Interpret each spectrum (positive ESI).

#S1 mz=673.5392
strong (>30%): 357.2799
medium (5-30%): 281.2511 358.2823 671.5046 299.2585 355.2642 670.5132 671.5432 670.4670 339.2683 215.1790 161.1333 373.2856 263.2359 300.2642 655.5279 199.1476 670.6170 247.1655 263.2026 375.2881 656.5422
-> [M+H]+ of C42H72O6; a weak lead is CCCCCCCCC=CCCCCCCCC(=O)OC1CCC2(C)C(C1)CC(O)C1C2CC(O)C2(C)C(C(C)CCC(=O)O)CCC12 or something close to it. (p = 0.65). It comes off at 12.1 min.
Fragment ions: m/z 655.5279 C42H71O5+ (H2O lost); m/z 375.2881 C24H39O3+; m/z 357.2799 C24H37O2+; m/z 355.2642 C24H35O2+; m/z 339.2683 C24H35O+; m/z 299.2585 C18H35O3+; m/z 263.2359 C18H31O+; m/z 215.1790 C16H23+; m/z 199.1476 C15H19+; m/z 161.1333 C12H17+

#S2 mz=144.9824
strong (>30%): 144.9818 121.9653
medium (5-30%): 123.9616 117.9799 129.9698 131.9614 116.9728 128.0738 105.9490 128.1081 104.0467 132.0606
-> Likely inorganic or metal-containing ion. (p = 0.80). It comes off at 12.1 min.

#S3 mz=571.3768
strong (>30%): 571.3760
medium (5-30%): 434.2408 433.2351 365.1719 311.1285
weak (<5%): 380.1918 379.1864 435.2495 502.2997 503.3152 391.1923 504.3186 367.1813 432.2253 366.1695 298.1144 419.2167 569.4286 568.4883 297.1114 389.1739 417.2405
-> Best ion formula, uncertain: C36H52NaO4+. (p = 0.63). It comes off at 12.2 min.
Possible structures for C36H52O4 [M+Na]+ (probability): CCC(C)C(=O)C12C(=O)C3=C(OC(C)(C)C=C3)C(CC=C(C)C)(CC(CC=C(C)C)C1(C)CCC=C(C)C)C2=O 29%; CCC(C)C(=O)C12C(=O)C3=C(OC(C)(C)C=C3)C(CC=C(C)C)(CC(CC=C(C)CCC=C(C)C)C1(C)C)C2=O 15%; not listed 56%
Fragment ions: m/z 571.3760 C36H52NaO4+ (precursor); m/z 504.3186 C31H45NaO4+•; m/z 435.2495 C26H36NaO4+ (C10H16 lost); m/z 434.2408 C26H35NaO4+•; m/z 432.2253 C26H33NaO4+•; m/z 389.1739 C23H26NaO4+ (C13H26 lost); m/z 379.1864 C22H28NaO4+ (C14H24 lost); m/z 365.1719 C21H26NaO4+; m/z 311.1285 C19H19O4+; m/z 297.1114 C18H17O4+

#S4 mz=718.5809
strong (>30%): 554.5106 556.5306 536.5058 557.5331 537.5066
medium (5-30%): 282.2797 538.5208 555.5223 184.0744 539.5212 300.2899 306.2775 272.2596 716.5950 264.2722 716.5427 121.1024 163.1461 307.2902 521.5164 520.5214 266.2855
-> Best ion formula, uncertain: C40H80NO9+. (p = 0.81). It comes off at 12.2 min.
Fragment ions: m/z 556.5306 C34H70NO4+ (C6H10O5 lost); m/z 539.5212 C38H67O+ (C2H13NO8 lost); m/z 538.5208 C34H68NO3+ (C6H12O6 lost); m/z 536.5058 C34H66NO3+ (C6H14O6 lost); m/z 306.2775 C20H36NO+; m/z 300.2899 C18H38NO2+; m/z 282.2797 C18H36NO+; m/z 272.2596 C16H34NO2+; m/z 266.2855 C18H36N+

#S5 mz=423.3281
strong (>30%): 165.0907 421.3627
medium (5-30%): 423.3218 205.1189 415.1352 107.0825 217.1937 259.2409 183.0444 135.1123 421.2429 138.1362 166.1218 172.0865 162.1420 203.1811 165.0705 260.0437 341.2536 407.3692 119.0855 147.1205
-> Best ion formula, uncertain: C29H43O2+. This scan alone may not settle the call. Much of the strong signal is not assigned to this ion. It comes off at 12.2 min.

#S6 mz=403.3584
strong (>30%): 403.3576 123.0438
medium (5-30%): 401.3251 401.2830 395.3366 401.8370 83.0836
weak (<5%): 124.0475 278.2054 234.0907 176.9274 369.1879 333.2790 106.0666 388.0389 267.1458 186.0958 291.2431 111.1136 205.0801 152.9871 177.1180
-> Ion C27H47O2+, likely [M+H]+ of C27H46O2; structure open. (p = 0.82). It comes off at 12.2 min.
Fragment ions: m/z 403.3576 C27H47O2+ (precursor); m/z 333.2790 C22H37O2+ (C5H10 lost); m/z 123.0438 C7H7O2+

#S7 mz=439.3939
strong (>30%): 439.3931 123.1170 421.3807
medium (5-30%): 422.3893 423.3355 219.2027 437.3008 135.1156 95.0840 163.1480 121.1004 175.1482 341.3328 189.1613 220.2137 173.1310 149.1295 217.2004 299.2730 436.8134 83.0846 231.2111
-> Composition C31H51O+; not identified further. Much of the strong signal is not assigned to this ion. It comes off at 12.3 min.

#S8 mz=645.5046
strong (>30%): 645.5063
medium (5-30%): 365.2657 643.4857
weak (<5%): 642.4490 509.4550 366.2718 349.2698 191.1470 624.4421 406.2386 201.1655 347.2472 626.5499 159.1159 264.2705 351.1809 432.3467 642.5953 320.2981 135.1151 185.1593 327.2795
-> Best ion formula, uncertain: C38H70NaO6+. This scan alone may not settle the call. It comes off at 12.3 min.

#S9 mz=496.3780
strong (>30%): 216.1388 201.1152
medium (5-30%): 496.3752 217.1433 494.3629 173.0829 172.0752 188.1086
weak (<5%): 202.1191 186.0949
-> Ion C32H50NO3+, likely [M+H]+ of C32H49NO3; structure open. (p = 0.80). It comes off at 12.4 min.
Fragment ions: m/z 496.3752 C32H50NO3+ (precursor); m/z 216.1388 C14H18NO+; m/z 201.1152 C13H15NO+•; m/z 172.0752 C11H10NO+

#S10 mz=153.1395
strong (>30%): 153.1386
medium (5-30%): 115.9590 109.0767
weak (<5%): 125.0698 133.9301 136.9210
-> Best ion formula, uncertain: C9H17N2+. This scan alone may not settle the call. It comes off at 12.4 min.

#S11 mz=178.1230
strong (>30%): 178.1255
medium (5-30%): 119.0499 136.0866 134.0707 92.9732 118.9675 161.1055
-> Mass differences fit C3H9N to 119.0499. No confident formula. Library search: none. It comes off at 12.4 min.

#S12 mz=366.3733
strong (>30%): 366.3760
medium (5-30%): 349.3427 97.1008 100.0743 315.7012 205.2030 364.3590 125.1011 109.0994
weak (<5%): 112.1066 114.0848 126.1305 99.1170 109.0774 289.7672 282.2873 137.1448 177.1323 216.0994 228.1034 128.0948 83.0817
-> Low-mass fragments fit 99.1170 C7H15+, 97.1008 C7H13+. No confident formula. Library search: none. It comes off at 12.4 min.

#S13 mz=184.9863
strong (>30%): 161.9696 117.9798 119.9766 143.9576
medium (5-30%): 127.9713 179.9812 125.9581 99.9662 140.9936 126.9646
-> Likely inorganic or metal-containing ion. (p = 0.80). It comes off at 12.5 min.

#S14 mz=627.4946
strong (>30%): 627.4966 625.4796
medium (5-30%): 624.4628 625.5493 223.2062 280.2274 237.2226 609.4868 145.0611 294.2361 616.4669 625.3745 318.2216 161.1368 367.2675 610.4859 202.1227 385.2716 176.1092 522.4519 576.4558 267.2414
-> Low-mass fragments fit 145.0611 C5H9N2O3+. No confident formula. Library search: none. It comes off at 12.6 min.

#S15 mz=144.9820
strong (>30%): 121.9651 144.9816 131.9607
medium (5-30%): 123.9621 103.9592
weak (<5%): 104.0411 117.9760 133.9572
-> Likely inorganic or metal-containing ion. (p = 0.80). It comes off at 12.6 min.

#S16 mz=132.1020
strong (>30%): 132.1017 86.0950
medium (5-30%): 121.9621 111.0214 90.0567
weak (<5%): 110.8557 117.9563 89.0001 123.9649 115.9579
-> Composition C6H14NO2+; not identified further. This scan alone may not settle the call. It comes off at 12.6 min.

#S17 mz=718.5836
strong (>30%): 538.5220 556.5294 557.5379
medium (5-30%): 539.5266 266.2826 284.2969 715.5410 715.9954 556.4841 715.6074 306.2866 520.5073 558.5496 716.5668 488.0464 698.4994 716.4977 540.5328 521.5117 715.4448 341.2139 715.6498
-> Ion C40H80NO9+, likely [M+H]+ of C40H79NO9; structure open. (p = 0.75). It comes off at 12.7 min.
Fragment ions: m/z 556.5294 C34H70NO4+ (C6H10O5 lost); m/z 556.4841 C37H64O3+•; m/z 538.5220 C34H68NO3+ (C6H12O6 lost); m/z 520.5073 C34H66NO2+ (C6H14O7 lost)

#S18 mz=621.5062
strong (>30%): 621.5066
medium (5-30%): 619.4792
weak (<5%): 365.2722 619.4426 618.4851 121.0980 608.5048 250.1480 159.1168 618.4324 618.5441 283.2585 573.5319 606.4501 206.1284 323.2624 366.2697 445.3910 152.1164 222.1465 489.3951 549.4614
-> Low-mass fragments fit 159.1168 C12H15+. No confident formula. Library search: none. It comes off at 12.7 min.

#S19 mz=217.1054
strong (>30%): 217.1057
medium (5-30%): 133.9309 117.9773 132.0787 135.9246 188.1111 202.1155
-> Likely inorganic or metal-containing ion. This scan alone may not settle the call. (p = 0.78). It comes off at 12.7 min.

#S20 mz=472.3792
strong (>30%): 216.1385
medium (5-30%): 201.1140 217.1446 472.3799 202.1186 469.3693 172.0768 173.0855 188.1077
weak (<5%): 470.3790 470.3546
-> Best ion formula, uncertain: C30H50NO3+. This scan alone may not settle the call. (p = 0.83). It comes off at 12.8 min.
Fragment ions: m/z 472.3799 C30H50NO3+ (precursor); m/z 216.1385 C14H18NO+; m/z 201.1140 C13H15NO+•; m/z 188.1077 C12H14NO+

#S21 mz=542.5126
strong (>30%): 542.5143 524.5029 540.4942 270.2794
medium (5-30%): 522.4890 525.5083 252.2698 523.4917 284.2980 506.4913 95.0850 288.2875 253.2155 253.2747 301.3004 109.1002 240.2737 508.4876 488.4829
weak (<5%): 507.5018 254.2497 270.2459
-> Ion C33H68NO4+, likely [M+H]+ of C33H67NO4; structure open. This scan alone may not settle the call. (p = 0.74). It comes off at 12.8 min.
Fragment ions: m/z 542.5143 C33H68NO4+ (precursor); m/z 524.5029 C33H66NO3+ (H2O lost); m/z 506.4913 C33H64NO2+ (2 H2O lost); m/z 488.4829 C33H62NO+ (3 H2O lost); m/z 270.2794 C17H36NO+; m/z 253.2155 C16H29O2+; m/z 252.2698 C17H34N+; m/z 109.1002 C8H13+; m/z 95.0850 C7H11+

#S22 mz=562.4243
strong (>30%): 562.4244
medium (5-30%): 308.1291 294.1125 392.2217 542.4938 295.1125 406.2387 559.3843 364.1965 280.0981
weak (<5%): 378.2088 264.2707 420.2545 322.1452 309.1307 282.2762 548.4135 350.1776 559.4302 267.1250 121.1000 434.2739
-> No confident formula. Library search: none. It comes off at 12.8 min.

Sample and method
Species: Mus musculus
Acquired on: maXis
Study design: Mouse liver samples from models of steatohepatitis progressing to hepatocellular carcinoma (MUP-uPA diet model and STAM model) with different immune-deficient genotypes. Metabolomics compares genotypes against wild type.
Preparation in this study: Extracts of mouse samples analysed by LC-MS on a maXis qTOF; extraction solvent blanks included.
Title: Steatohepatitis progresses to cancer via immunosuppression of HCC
